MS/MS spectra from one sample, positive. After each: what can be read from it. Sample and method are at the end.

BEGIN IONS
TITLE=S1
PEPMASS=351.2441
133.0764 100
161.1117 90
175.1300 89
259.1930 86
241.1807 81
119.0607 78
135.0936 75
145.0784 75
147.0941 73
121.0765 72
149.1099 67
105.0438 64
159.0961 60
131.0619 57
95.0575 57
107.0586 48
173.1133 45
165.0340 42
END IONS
Small ions: 121.0765 C7H9N2+, 119.0607 C7H7N2+. No formula scored well. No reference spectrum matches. Retention 255 s.

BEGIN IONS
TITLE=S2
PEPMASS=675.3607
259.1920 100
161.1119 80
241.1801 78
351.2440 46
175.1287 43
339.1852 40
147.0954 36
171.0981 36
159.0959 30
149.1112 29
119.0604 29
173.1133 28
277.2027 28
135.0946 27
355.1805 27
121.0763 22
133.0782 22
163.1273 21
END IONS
Small ions: 121.0763 C7H9N2+, 119.0604 C7H7N2+. No formula scored well. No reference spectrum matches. Retention 256 s.

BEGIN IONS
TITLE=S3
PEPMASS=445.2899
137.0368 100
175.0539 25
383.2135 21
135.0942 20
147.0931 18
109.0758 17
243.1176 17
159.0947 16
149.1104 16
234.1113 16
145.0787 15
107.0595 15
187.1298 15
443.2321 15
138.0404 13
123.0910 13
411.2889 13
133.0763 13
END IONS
Small ions: 123.0910 C7H11N2+, 109.0758 C6H9N2+. No formula scored well. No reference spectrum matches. Retention 258 s.

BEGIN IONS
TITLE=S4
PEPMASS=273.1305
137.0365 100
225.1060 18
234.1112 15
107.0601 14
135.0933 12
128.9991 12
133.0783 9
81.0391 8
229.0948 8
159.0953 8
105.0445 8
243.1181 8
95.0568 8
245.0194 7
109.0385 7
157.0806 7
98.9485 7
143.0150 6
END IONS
Small ions: 107.0601 C6H7N2+, 105.0445 C6H5N2+. No formula scored well. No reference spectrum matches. Retention 259 s.

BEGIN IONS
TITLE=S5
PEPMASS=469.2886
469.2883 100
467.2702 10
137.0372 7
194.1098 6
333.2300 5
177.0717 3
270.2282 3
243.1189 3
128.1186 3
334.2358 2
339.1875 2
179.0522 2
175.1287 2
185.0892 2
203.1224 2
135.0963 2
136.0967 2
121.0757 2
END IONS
Small ions: 136.0967 C5H14NO3+, 128.1186 C6H14N3+, 121.0757 C7H9N2+. No formula scored well. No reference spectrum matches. Retention 260 s.

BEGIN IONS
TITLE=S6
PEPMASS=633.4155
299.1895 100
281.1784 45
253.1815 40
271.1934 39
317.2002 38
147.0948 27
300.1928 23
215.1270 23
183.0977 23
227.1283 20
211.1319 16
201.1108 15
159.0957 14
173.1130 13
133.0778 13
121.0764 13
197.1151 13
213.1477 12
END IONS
Tentative composition C40H57O6+. This ion alone may not settle the call. Some main peaks are unassigned, so the spectrum may be mixed. Retention 270 s.

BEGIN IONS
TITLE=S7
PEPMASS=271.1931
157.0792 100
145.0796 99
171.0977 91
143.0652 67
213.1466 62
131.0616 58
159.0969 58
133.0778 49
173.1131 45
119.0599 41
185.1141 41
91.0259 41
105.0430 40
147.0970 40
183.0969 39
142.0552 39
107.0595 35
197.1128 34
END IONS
Small ions: 119.0599 C7H7N2+. No formula scored well. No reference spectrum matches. Retention 270 s.

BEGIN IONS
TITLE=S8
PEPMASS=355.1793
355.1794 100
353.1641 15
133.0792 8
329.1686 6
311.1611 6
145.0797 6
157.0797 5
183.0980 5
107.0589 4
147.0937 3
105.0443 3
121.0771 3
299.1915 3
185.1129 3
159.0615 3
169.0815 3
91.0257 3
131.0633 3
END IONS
Small ions: 105.0443 C6H5N2+. No formula scored well. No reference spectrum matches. Retention 272 s.

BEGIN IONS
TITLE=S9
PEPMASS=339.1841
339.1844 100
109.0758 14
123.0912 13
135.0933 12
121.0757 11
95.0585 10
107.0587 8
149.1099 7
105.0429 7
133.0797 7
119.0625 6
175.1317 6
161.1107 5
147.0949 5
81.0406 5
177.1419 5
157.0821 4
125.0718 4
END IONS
Small ions: 123.0912 C7H11N2+, 121.0757 C7H9N2+, 109.0758 C6H9N2+. No formula scored well. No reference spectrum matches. Retention 274 s.

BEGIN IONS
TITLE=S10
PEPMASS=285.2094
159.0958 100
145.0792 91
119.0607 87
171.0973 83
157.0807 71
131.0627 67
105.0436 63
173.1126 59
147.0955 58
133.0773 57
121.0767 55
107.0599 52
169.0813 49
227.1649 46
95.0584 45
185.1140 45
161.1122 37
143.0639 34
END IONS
Small ions: 119.0607 C7H7N2+. No formula scored well. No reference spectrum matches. Retention 275 s.

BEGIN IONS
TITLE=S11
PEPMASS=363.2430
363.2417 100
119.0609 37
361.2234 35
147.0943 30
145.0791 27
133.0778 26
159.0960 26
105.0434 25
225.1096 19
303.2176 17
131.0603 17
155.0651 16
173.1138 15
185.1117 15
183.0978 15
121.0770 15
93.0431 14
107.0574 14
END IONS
Small ions: 131.0603 C8H7N2+, 119.0609 C7H7N2+. No formula scored well. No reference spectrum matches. Retention 276 s.

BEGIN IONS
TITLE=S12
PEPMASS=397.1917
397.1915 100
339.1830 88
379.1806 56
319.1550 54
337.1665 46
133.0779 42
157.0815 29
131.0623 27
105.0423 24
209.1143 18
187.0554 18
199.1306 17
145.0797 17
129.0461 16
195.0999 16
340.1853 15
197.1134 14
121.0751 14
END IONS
Losses from the precursor: H2O to 379.1806. No formula scored well. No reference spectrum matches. Retention 278 s.

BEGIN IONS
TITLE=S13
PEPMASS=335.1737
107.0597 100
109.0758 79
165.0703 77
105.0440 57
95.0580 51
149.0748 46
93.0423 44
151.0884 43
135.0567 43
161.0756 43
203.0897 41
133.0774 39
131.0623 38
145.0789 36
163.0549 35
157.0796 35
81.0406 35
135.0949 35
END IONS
Small ions: 165.0703 C13H9+, 109.0758 C6H9N2+. No formula scored well. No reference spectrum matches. Retention 280 s.

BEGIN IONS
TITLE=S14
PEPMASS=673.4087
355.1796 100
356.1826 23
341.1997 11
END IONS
Tentative composition C40H58NaO7+. This ion alone may not settle the call. Some main peaks are unassigned, so the spectrum may be mixed. Retention 286 s.

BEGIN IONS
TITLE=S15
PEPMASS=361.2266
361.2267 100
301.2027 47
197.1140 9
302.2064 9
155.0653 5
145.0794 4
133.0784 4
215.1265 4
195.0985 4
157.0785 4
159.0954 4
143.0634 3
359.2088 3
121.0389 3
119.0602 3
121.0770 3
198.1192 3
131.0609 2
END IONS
Small ions: 131.0609 C8H7N2+, 119.0602 C7H7N2+. No formula scored well. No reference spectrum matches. Retention 288 s.

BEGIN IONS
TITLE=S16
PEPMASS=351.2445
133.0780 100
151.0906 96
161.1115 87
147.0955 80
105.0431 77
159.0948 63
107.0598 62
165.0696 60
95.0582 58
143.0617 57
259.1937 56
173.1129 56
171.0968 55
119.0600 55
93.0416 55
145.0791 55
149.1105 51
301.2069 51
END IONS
Small ions: 119.0600 C7H7N2+, 107.0598 C6H7N2+. No formula scored well. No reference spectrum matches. Retention 292 s.

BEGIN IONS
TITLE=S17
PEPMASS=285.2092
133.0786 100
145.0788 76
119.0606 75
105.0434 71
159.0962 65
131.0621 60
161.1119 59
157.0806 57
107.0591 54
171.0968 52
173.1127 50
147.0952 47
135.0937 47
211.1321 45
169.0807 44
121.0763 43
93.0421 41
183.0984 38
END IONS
Small ions: 121.0763 C7H9N2+, 119.0606 C7H7N2+. No formula scored well. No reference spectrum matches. Retention 295 s.

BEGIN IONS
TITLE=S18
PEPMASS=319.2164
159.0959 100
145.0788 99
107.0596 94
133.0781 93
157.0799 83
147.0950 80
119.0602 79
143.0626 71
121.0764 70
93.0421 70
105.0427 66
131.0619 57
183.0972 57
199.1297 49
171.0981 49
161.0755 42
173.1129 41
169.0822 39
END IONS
Small ions: 121.0764 C7H9N2+, 119.0602 C7H7N2+. No formula scored well. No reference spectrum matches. Retention 295 s.

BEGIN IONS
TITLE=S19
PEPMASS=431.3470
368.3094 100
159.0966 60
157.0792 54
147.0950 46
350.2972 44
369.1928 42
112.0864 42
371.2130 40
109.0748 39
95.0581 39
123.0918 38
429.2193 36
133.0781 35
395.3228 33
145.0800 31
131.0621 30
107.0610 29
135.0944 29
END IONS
Small ions: 123.0918 C7H11N2+, 112.0864 C5H10N3+. No formula scored well. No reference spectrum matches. Retention 297 s.

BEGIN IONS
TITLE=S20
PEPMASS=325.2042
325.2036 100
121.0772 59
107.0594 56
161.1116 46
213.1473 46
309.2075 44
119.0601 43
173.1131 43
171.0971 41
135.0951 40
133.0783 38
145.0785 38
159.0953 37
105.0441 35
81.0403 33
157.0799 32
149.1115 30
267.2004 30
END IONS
Small ions: 119.0601 C7H7N2+. No formula scored well. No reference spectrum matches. Retention 300 s.

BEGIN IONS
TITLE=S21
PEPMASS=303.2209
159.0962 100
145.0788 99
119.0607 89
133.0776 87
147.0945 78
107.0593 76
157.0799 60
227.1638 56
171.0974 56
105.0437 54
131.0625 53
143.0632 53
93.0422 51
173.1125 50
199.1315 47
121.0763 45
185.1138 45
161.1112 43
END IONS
No formula scored well. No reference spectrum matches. Retention 300 s.

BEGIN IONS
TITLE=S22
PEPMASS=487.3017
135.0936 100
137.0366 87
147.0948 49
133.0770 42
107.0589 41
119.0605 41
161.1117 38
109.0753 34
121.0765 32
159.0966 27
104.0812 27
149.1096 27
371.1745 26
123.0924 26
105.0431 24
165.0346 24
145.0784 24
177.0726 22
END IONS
Small ions: 121.0765 C7H9N2+, 119.0605 C7H7N2+. No formula scored well. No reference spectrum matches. Retention 301 s.

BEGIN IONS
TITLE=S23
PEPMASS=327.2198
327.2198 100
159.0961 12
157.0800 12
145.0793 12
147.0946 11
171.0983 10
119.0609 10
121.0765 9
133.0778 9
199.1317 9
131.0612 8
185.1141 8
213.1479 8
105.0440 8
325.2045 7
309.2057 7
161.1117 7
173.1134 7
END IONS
Small ions: 121.0765 C7H9N2+, 119.0609 C7H7N2+. No formula scored well. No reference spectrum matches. Retention 307 s.

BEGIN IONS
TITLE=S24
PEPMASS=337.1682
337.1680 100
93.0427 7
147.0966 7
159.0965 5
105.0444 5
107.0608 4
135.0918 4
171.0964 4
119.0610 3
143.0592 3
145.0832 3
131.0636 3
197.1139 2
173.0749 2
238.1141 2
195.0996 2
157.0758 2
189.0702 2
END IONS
Small ions: 157.0758 C10H9N2+, 135.0918 C8H11N2+, 119.0610 C7H7N2+, 107.0608 C6H7N2+, 105.0444 C6H5N2+. No formula scored well. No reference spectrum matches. Retention 307 s.

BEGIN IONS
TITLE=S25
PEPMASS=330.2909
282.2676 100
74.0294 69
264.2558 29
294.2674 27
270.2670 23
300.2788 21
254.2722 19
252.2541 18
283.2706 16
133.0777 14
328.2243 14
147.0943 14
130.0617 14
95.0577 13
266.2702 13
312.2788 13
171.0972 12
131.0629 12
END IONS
Losses from the precursor: H2O to 312.2788, CH2O to 300.2788. No formula scored well. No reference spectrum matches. Retention 310 s.

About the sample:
Source: Sarcophyton glaucum
Instrument: maXis
Preparation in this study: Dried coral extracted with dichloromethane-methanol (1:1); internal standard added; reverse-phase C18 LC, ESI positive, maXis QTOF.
Method: C18 reverse phase, ESI positive, maXis
Material: soft coral tissue, dried
Latitude and longitude as deposited: 7.70 N, 134.56 E
Genotype: clade F
Extract: dichloromethane-methanol (1:1)
Study: Sarcophyton coral samples from Palau
